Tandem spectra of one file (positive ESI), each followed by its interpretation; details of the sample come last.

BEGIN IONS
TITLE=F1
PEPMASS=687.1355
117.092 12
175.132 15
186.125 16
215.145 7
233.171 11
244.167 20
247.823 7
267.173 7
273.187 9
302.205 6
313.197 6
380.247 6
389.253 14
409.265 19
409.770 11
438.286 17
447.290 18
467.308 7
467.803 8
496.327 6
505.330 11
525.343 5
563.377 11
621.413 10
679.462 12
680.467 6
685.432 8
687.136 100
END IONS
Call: Ranked ion formulas (unconfirmed): C32H39BrCl2N2NaO4+ (score 0.19, explains 46%). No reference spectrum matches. RT = 741 s

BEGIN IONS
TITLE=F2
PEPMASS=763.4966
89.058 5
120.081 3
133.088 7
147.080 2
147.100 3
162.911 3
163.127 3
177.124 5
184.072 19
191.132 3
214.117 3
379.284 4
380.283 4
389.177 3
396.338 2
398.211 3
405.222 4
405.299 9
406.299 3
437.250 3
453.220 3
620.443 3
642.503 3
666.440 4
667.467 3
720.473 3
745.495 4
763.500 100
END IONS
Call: Low-mass fragments fit 147.080 C10H11O+. No formula scored well. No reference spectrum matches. RT = 501 s

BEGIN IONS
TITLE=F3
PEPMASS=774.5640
115.079 5
117.094 9
157.123 8 C9H17O2+
158.963 5
175.136 5
198.179 5
233.173 6
251.187 6
291.221 20
389.243 14
641.422 6
641.511 100 C34H74O8P+ (C8H7NO lost)
642.468 9 C32H69NO9P+ (C10H12 lost)
642.511 27 C41H71O3P+•
END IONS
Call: Ion formula probably C42H81NO9P+. (p = 0.55). RT = 753 s

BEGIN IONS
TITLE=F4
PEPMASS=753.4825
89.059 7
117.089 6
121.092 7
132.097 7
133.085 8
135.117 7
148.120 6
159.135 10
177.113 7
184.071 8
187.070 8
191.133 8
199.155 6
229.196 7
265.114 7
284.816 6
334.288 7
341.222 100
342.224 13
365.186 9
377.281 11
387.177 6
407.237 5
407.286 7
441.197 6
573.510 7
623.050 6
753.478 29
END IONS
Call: Low-mass fragments fit 135.117 C10H15+, 89.059 C4H9O2+. No formula scored well. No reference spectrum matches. RT = 521 s

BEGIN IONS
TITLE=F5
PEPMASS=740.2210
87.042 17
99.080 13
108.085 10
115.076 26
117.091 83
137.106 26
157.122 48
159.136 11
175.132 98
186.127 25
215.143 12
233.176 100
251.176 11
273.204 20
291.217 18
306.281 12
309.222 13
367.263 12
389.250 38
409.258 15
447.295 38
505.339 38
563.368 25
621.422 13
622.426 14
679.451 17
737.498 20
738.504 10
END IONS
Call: Low-mass fragments fit 117.091 C6H13O2+, 99.080 C6H11O+. No formula scored well. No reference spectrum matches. RT = 631 s

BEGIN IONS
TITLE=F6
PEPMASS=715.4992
86.096 42 C5H12N+
116.071 62 C5H10NO2+
120.082 54 C8H10N+
121.085 5
165.091 5 C10H13O2+
191.125 5
233.164 23 C14H21N2O+
234.170 5 C11H24NO4+
261.159 11 C15H21N2O2+
263.095 6
263.138 100
264.147 21 C14H20N2O3+•
303.204 6
306.280 10 C20H36NO+
307.293 7
322.266 8
340.282 14
341.291 8 C18H37N4O2+
357.213 4 C16H29N4O5+
361.268 5 C18H37N2O5+
363.079 5
423.187 5 C19H27N4O7+
435.284 5 C24H39N2O5+
435.360 74 C29H45N3+•
436.365 18
437.365 5
453.371 9
653.463 5 C38H61N4O5+ (C2H6O2 lost)
END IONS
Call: C40H67N4O7+; most likely C40H66N4O7 as [M+H]+. No structure assigned. Likely class: Polypeptides. (p = 0.95). RT = 493 s

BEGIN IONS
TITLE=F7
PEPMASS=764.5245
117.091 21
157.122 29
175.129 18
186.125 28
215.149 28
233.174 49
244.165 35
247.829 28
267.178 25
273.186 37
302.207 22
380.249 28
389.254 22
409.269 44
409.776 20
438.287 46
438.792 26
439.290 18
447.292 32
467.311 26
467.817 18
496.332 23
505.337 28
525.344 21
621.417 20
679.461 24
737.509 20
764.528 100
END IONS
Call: Low-mass fragments fit 157.122 C9H17O2+, 117.091 C6H13O2+. No formula scored well. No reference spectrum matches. RT = 673 s

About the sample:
Species: Mus musculus
MS platform: maXis
Preparation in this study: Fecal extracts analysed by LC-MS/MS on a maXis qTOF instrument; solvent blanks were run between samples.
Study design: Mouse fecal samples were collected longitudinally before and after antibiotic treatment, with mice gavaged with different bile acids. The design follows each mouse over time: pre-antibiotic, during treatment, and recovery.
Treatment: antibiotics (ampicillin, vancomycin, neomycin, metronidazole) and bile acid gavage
Material: feces
Method: maXis qTOF, LC-MS/MS
Dataset: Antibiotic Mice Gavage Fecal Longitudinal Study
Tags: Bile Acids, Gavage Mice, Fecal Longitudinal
